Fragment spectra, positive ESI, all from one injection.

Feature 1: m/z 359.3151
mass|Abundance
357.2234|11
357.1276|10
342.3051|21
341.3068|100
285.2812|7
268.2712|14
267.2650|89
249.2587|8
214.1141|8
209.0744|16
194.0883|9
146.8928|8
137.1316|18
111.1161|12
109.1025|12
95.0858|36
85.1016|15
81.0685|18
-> Ion formula C21H43O4+; adduct and structure open. A better scan would help confirm this. It comes off at 629 s.

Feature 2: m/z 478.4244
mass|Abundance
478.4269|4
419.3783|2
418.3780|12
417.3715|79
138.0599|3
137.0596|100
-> Formula candidates: C30H56NO3+ (54% of fragment height). If right, neutral C30H55NO3, [M+H]+. By mass alone: 137.0596 C8H9O2+. It comes off at 629 s.

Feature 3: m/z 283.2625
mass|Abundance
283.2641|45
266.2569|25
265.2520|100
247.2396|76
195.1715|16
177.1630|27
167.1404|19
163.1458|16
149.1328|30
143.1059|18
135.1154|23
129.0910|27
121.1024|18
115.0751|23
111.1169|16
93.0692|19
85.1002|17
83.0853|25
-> Ion formula C18H35O2+; adduct and structure open. A better scan would help confirm this. (p = 0.98). It comes off at 630 s.

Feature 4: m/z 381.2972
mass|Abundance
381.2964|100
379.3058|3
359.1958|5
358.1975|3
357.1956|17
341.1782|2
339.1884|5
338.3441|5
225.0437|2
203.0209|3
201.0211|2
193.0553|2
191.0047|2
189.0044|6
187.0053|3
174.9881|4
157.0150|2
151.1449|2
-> Ion formula C21H42NaO4+; adduct and structure open. Another ion of the same compound would help confirm this. It comes off at 631 s.

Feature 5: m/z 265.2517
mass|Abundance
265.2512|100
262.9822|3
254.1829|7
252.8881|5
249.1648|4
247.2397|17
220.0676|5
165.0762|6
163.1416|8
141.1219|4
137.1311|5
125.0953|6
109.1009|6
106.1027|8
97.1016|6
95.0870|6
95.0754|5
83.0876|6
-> C18H33O+; most likely C18H32O as [M+H]+. No structure assigned. It comes off at 632 s.

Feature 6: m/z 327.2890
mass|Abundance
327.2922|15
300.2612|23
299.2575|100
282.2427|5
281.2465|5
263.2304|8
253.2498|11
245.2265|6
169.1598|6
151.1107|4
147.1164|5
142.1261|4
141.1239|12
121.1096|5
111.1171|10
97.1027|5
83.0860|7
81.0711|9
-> Tentative composition C20H39O3+. A better scan would help confirm this. (p = 0.82). It comes off at 638 s.
Ranked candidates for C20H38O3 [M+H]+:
ethyl 8-(3-octyloxiran-2-yl)octanoate, CCCCCCCCC1OC1CCCCCCCC(=O)OCC: 6%
ethyl 3-oxooctadecanoate, CCCCCCCCCCCCCCCC(=O)CC(=O)OCC: 4%
not listed: 90%

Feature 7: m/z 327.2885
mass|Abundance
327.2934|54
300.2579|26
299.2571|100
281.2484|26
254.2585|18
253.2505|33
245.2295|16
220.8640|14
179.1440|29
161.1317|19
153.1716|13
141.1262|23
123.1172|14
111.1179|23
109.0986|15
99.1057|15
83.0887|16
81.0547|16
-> Mass differences fit C2H4 to 299.2571. It comes off at 639 s.

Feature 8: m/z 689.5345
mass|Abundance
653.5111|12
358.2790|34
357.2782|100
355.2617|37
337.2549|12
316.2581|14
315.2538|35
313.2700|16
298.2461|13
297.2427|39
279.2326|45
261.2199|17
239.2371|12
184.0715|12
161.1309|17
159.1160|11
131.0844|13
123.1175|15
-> Mass differences fit 2 H2O to 653.5111. By mass alone: 159.1160 C12H15+. It comes off at 640 s.

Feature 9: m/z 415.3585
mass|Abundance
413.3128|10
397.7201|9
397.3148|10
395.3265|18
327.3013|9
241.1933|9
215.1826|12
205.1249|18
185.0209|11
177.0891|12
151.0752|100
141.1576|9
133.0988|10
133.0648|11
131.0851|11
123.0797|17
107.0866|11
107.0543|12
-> By mass alone: 151.0752 C9H11O2+, 131.0851 C10H11+, 123.0797 C8H11O+. It comes off at 645 s.

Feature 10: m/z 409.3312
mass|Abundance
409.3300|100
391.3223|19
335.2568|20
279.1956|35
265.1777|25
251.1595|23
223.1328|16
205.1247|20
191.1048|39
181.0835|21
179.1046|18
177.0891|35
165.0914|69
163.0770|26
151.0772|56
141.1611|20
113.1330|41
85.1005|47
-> By mass alone: 85.1005 C6H13+. It comes off at 645 s.

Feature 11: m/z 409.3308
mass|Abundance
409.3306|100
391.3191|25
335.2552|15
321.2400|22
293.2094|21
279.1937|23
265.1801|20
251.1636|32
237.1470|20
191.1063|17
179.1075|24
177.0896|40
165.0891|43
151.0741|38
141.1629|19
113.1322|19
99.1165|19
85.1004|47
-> Mass differences fit H2O to 391.3191. By mass alone: 141.1629 C10H21+, 113.1322 C8H17+, 99.1165 C7H15+, 85.1004 C6H13+. It comes off at 646 s.

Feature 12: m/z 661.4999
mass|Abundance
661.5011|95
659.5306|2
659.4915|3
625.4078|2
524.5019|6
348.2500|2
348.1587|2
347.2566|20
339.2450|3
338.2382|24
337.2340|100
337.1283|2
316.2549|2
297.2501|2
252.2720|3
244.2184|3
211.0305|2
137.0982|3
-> Tentative composition C38H70NaO7+. Another ion of the same compound would help confirm this. (p = 0.77). It comes off at 649 s.

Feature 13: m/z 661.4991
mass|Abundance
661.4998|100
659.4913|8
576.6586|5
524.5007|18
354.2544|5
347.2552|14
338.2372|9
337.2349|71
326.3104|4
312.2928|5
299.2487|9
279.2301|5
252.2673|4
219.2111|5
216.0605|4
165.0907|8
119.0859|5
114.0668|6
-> Tentative composition C38H70NaO7+. Another ion of the same compound would help confirm this. (p = 0.72). It comes off at 650 s.

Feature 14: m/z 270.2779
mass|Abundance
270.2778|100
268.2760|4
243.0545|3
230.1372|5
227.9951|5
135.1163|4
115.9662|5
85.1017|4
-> Tentative composition C17H36NO+. A better scan would help confirm this. It comes off at 651 s.

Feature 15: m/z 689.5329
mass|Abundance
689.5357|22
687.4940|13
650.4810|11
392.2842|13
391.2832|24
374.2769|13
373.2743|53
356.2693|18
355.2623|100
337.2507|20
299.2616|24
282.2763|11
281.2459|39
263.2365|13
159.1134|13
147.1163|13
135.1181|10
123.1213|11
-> By mass alone: 147.1163 C11H15+. It comes off at 653 s.

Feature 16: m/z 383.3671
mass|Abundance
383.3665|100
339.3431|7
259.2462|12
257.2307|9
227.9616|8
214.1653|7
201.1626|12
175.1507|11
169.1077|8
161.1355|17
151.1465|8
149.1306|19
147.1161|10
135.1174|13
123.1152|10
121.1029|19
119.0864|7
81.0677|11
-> Tentative composition C28H47+. A better scan would help confirm this. It comes off at 656 s.

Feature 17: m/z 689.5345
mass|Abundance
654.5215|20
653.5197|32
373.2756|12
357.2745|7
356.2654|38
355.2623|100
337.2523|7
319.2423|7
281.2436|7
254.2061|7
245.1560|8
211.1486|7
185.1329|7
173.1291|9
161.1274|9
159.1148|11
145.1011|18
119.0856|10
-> By mass alone: 161.1274 C7H17N2O2+, 145.1011 C11H13+. It comes off at 658 s.

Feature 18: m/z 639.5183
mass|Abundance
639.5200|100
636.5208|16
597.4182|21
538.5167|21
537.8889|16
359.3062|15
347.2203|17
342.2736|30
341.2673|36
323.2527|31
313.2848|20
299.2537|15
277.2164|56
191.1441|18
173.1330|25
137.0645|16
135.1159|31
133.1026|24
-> Fragments: 347.2203 C21H31O4+, 341.2673 C20H37O4+, 135.1159 C10H15+. Tentative composition C38H71O7+. It comes off at 661 s.

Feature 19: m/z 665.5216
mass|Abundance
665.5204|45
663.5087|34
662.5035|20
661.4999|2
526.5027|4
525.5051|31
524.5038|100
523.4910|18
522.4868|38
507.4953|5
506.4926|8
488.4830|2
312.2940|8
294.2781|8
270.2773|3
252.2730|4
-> Ion formula C35H74N2O7P+; adduct and structure open. It comes off at 661 s.

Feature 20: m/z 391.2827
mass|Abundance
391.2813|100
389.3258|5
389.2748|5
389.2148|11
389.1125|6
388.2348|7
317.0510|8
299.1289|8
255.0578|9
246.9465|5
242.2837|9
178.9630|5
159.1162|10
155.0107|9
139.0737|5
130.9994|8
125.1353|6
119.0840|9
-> Tentative composition C22H40NaO4+. Another ion of the same compound would help confirm this. It comes off at 662 s.

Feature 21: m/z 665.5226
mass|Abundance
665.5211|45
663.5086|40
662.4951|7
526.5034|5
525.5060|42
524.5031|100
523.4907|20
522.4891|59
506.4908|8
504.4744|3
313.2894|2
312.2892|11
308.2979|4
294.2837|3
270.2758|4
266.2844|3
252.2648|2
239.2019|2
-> A weak lead: PE-Cer 33:0;O3, C35H73N2O7P, [M+H]+. (p = 0.57). It comes off at 662 s.

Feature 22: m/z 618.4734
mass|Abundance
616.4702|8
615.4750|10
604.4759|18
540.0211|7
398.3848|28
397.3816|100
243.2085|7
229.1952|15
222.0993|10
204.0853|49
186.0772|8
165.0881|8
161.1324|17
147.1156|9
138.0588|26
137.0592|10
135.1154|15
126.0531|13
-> Tentative composition C37H64NO6+. A better scan would help confirm this. (p = 0.83). It comes off at 664 s.

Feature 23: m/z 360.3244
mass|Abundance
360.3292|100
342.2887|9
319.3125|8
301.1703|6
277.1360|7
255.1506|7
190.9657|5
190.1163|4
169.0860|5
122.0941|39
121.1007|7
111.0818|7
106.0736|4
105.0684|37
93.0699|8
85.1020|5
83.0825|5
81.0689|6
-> By mass alone: 121.1007 C9H13+, 93.0699 C7H9+. It comes off at 666 s.

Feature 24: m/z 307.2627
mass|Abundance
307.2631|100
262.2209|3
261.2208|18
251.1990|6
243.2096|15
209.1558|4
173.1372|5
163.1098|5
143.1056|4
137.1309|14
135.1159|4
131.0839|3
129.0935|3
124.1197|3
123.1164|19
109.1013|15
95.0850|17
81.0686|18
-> Likely the lipid FA 18:3 ethyl ester (C20H34O2, [M+H]+). (p = 0.79). It comes off at 669 s.

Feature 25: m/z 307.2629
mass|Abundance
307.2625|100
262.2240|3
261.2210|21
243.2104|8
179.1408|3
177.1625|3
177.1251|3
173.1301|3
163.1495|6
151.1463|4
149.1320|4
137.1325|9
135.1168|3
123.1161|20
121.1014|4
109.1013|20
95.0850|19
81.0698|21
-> Likely the lipid FA 18:3 ethyl ester (C20H34O2, [M+H]+). (p = 0.82). It comes off at 671 s.

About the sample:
Species: Mus musculus
Mass spectrometer: maXis
Sample: health: autism spectrum disorder model
Study: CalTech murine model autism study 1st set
